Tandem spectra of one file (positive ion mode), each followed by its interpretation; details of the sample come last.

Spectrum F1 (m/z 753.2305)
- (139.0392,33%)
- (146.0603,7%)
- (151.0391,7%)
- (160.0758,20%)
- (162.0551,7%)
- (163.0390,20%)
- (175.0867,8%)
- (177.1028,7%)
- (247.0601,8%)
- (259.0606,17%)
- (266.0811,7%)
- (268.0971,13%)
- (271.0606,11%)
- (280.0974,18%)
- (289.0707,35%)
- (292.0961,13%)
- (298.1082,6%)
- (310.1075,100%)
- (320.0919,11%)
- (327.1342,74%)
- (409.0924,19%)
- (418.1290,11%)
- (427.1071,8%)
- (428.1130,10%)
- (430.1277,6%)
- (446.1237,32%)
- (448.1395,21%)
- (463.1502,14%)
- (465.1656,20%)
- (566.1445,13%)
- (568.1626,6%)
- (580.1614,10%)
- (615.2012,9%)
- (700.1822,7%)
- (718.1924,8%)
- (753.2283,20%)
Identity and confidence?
Low-mass fragments fit 139.0392 C7H7O3+. Ranked ion formulas (unconfirmed): C28H41N4O20+, score 0.15. Eluted at 115 s.

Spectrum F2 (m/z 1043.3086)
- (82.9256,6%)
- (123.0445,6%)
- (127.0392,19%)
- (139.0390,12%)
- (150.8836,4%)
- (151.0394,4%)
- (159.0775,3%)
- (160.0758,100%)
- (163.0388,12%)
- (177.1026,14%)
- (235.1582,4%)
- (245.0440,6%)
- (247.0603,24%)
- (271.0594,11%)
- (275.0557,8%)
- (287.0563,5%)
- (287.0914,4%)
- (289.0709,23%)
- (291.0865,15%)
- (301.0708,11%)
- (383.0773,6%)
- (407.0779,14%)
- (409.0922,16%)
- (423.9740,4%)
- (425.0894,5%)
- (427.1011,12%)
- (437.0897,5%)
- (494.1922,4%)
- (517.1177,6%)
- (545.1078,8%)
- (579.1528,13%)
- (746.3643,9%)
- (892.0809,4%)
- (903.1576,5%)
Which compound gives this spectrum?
Low-mass fragments fit 139.0390 C7H7O3+, 127.0392 C6H7O3+, 123.0445 C7H7O2+. Eluted at 116 s.

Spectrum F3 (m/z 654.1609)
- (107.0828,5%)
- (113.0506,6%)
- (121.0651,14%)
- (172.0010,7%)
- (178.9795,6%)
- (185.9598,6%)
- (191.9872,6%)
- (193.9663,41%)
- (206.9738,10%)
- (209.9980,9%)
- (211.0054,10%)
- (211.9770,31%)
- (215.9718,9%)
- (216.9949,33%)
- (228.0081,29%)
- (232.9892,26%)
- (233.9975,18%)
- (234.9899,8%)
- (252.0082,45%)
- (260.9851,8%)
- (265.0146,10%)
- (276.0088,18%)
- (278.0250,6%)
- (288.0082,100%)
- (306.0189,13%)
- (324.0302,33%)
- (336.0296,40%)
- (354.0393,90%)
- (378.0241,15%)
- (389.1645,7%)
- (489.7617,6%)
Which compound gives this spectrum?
Low-mass fragments fit 121.0651 C8H9O+. Ranked ion formulas (unconfirmed): C27H32N3O14S+, score 0.17. Eluted at 127 s.

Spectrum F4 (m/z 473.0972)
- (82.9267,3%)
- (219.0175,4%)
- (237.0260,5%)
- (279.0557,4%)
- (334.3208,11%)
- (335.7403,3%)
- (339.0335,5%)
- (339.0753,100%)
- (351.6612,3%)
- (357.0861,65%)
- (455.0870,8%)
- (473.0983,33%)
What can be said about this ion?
Ranked ion formulas (unconfirmed): C25H17N2O8+, score 0.31. Eluted at 131 s.

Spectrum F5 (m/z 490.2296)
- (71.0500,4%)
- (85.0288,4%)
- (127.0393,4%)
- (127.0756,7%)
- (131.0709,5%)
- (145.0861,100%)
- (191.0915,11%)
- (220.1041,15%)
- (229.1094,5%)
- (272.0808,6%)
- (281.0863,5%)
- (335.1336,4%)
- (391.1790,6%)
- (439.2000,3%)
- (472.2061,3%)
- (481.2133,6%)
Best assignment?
Low-mass fragments fit 145.0861 C7H13O3+, 131.0709 C6H11O3+, 127.0756 C7H11O2+. Eluted at 317 s.

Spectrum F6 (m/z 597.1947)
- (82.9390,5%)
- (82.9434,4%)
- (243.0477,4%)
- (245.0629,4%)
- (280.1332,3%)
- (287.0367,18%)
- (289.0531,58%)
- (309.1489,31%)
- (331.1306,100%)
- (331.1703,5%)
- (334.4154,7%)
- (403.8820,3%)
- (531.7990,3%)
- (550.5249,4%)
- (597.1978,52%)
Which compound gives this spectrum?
Best ion formula, uncertain: C29H34NaO12+. This ion alone may not settle the call. Eluted at 378 s.

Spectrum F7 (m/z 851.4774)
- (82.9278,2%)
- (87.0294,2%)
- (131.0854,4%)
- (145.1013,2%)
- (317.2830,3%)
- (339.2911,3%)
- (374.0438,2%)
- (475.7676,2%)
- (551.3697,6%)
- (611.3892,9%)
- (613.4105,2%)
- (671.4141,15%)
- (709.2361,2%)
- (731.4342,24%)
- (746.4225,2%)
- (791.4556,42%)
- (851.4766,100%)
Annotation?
Neutral losses: C2H4O2 to 791.4556, C6H12O6 to 671.4141. Fragment formulas: 671.4141 C37H60NaO9+, 611.3892 C35H56NaO7+, 551.3697 C33H52NaO5+, 131.0854 C10H11+. C43H72NaO15+; most likely C43H72O15 as [M+Na]+. No structure assigned. Eluted at 455 s.

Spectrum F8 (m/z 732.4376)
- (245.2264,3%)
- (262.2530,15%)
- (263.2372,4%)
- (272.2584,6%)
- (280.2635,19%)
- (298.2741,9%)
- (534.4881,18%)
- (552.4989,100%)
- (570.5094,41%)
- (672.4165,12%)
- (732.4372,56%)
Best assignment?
Neutral losses: C2H4O2 to 672.4165. Ranked ion formulas (unconfirmed): C37H68NO9P2+, score 0.15. Eluted at 466 s.

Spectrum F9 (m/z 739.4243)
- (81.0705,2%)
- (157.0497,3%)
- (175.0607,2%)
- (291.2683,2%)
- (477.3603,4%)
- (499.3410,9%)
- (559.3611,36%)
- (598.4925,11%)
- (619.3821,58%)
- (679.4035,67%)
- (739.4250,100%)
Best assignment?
Neutral losses: C2H4O2 to 679.4035, C6H12O6 to 559.3611. Best ion formula, uncertain: C37H64NaO13+. Eluted at 471 s.

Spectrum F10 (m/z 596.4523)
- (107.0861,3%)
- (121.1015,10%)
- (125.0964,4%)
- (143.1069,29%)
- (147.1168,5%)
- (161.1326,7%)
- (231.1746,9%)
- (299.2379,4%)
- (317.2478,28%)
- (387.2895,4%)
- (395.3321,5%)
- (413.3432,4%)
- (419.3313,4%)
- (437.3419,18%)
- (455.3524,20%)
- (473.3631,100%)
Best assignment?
Low-mass fragments fit 161.1326 C12H17+, 147.1168 C11H15+, 143.1069 C8H15O2+, 121.1015 C9H13+. Eluted at 476 s.

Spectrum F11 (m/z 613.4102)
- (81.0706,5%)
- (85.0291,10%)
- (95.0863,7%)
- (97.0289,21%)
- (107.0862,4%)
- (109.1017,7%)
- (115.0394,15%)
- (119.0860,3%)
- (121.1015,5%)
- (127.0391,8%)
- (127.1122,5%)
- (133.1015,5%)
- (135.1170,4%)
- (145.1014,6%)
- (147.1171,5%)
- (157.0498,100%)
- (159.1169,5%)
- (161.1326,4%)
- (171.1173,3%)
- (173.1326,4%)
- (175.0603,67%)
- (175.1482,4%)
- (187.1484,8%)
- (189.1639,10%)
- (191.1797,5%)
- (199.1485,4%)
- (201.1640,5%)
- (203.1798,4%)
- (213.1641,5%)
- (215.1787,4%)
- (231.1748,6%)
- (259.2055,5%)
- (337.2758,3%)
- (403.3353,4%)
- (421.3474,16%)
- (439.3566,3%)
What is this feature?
Main product ions: 421.3474 C30H45O+, 175.0603 C7H11O5+, 157.0498 C7H9O4+, 115.0394 C5H7O3+, 97.0289 C5H5O2+, 85.0291 C4H5O2+. Best ion formula, uncertain: C37H57O7+. Eluted at 476 s.

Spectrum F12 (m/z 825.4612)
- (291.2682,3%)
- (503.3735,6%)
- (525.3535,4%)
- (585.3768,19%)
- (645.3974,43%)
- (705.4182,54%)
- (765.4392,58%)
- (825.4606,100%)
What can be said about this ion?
Neutral losses: C2H4O2 to 765.4392, C6H12O6 to 645.3974. Fragment formulas: 645.3974 C35H58NaO9+, 585.3768 C33H54NaO7+, 525.3535 C31H50NaO5+. Best ion formula, uncertain: C41H70NaO15+. Eluted at 479 s.

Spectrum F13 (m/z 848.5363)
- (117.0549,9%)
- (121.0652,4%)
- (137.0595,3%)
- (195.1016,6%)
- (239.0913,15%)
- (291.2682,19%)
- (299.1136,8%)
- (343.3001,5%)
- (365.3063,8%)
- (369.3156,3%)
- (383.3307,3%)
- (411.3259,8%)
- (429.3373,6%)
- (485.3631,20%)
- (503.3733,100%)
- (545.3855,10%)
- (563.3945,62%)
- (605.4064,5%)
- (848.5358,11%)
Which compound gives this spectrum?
Assigned ions: 563.3945 C33H55O7+, 503.3733 C31H51O5+. C43H78NO15+; most likely C43H74O15 as [M+NH4]+. No structure assigned. Eluted at 481 s.

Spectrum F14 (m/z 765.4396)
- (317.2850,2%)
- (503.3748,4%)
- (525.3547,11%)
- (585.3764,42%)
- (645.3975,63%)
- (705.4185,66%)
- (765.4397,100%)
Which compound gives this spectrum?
Neutral losses: C2H4O2 to 705.4185, C6H12O6 to 585.3764. Peaks explained: 585.3764 C33H54NaO7+, 525.3547 C31H50NaO5+. C39H66NaO13+; most likely C39H66O13 as [M+Na]+. No structure assigned. Eluted at 481 s.

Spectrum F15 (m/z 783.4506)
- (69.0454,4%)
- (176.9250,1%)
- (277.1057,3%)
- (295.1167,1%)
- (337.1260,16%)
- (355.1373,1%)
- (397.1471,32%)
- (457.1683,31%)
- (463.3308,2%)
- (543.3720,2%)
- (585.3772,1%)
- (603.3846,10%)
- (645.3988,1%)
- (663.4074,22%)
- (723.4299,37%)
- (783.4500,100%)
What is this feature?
Neutral losses: C2H4O2 to 723.4299. Best ion formula, uncertain: C39H68NaO14+. This ion alone may not settle the call. Eluted at 485 s.

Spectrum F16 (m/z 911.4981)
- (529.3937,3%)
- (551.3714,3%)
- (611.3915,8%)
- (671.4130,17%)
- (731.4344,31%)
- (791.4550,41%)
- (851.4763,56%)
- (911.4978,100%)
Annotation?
Neutral losses: C2H4O2 to 851.4763, C6H12O6 to 731.4344. Peaks explained: 731.4344 C39H64NaO11+, 671.4130 C37H60NaO9+, 611.3915 C35H56NaO7+, 551.3714 C33H52NaO5+. Best ion formula, uncertain: C45H76NaO17+. Eluted at 487 s.

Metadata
Sample origin: Betula populifolia
MS platform: Orbitrap Fusion
Sample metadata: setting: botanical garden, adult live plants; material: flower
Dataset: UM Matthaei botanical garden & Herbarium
Keywords: Plant peptides
MassIVE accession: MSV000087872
